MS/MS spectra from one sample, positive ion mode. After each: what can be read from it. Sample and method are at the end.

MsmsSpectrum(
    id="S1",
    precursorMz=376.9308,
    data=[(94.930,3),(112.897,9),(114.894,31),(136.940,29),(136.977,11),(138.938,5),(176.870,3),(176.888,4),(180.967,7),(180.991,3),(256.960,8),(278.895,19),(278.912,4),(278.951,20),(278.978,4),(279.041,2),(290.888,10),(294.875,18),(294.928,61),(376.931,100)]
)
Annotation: Likely inorganic or metal-containing ion. Retention time: 0.4 min.

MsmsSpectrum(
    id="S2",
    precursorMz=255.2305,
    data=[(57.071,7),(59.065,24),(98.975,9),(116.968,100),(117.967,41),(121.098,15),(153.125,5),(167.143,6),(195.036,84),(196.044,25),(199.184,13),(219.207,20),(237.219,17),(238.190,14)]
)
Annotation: Neutral losses: H2O to 237.219. Composition C16H31O2+; not identified further. This scan alone may not settle the call. Some main peaks are unassigned, so the spectrum may be mixed. Retention time: 2.2 min.

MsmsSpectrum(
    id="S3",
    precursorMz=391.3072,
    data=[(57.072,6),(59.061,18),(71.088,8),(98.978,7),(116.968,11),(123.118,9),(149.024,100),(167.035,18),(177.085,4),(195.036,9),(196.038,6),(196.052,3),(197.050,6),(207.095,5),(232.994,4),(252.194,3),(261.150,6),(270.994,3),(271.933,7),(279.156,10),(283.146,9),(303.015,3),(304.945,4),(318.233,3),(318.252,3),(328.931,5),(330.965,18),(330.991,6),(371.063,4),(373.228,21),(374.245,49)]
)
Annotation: By mass alone: 123.118 C9H15+, 59.061 C2H7N2+. Retention time: 1.0 min.

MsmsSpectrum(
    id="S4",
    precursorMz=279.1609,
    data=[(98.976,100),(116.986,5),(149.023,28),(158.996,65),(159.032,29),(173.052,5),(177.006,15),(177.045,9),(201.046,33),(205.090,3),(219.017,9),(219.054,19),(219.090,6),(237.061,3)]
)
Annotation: Reads as calcium adduct ion (CaC13H28O2Na+). Retention time: 1.7 min.

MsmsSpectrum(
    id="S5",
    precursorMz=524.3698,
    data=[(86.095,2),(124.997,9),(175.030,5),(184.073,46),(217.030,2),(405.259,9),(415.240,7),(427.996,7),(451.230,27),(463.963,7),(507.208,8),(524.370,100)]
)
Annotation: Composition C26H55NO7P+; not identified further. This scan alone may not settle the call. Retention time: 2.3 min.

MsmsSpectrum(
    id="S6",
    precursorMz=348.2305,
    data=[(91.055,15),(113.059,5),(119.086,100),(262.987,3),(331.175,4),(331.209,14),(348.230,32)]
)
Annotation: Candidate ion formulas, none certain: C24H30NO+ (50% of fragment height). Under C24H30NO+: fragment formulas: 119.086 C9H11+, 91.055 C7H7+. Retention time: 2.1 min.

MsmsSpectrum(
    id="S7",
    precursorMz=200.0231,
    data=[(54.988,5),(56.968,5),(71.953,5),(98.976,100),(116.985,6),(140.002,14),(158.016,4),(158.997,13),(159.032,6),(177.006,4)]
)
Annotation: Reads as calcium adduct ion (CaC6H10NO4+). Retention time: 0.1 min.

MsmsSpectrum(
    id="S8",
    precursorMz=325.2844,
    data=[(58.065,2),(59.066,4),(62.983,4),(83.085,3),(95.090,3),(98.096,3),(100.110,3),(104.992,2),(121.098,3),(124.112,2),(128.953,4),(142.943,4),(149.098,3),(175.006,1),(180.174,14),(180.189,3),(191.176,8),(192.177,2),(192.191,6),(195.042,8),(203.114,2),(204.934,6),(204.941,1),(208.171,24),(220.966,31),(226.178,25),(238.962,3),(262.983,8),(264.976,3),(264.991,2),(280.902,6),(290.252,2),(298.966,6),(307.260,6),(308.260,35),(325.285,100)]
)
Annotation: Neutral losses: NH3 to 308.260. Main product ions: 308.260 C19H34NO2+, 208.171 C13H22NO+, 180.174 C12H22N+. Ion C19H37N2O2+, likely [M+H]+ of C19H36N2O2; structure open. Retention time: 2.2 min.

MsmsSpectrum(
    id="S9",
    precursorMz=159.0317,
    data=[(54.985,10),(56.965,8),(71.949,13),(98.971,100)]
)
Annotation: Likely inorganic or metal-containing ion. Retention time: 0.1 min.

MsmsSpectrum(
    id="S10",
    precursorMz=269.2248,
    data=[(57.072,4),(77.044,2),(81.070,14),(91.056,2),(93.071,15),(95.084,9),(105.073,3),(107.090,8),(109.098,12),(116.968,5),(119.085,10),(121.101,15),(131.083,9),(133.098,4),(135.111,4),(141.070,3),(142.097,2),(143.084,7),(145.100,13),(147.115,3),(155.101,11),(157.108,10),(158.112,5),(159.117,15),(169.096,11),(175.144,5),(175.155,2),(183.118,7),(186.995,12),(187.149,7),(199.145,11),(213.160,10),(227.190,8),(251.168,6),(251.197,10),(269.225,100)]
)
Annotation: Fragments: 159.117 C12H15+, 121.101 C9H13+, 81.070 C6H9+. Best ion formula, uncertain: C20H29+. Retention time: 2.7 min.

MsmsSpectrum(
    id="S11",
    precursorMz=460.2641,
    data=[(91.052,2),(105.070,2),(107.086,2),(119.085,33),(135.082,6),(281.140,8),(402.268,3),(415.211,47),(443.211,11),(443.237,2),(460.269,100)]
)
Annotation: Assigned ions: 415.211 C24H31O6+, 281.140 C15H21O5+, 119.085 C9H11+. Best ion formula, uncertain: C26H38NO6+. Retention time: 0.7 min.

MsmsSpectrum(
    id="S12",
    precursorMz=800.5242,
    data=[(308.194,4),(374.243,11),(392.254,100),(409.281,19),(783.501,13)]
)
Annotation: Neutral losses: NH3 to 783.501. Best ion formula, uncertain: C42H70N7O8+. Another ion of the same compound would help confirm this. Retention time: 0.9 min.

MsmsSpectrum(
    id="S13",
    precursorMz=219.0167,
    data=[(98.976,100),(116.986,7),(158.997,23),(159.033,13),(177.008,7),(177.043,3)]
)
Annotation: Likely metal adduct ion. Retention time: 1.5 min.

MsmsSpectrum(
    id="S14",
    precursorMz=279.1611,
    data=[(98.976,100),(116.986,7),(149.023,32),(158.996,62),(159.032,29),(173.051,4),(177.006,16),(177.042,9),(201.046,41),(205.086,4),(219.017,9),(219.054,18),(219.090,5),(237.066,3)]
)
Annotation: Reads as calcium adduct ion (CaC13H28O2Na+). Retention time: 2.7 min.

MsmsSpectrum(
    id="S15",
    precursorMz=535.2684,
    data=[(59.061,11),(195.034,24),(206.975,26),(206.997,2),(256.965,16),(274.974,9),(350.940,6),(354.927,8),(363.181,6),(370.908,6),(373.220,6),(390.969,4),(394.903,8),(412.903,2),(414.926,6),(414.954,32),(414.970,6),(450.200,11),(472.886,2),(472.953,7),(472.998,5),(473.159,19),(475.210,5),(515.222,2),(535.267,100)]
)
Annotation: Neutral losses: C6H10O5 to 373.220. By mass alone: 59.061 C2H7N2+. Retention time: 1.7 min.

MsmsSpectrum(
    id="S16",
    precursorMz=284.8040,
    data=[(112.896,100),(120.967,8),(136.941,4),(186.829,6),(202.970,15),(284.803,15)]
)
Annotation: Likely inorganic or metal-containing ion. Retention time: 0.4 min.

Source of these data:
Source: Mus musculus
Sample: method: positive ion mode; material: Retina; health: control; genotype: db/m control
Study: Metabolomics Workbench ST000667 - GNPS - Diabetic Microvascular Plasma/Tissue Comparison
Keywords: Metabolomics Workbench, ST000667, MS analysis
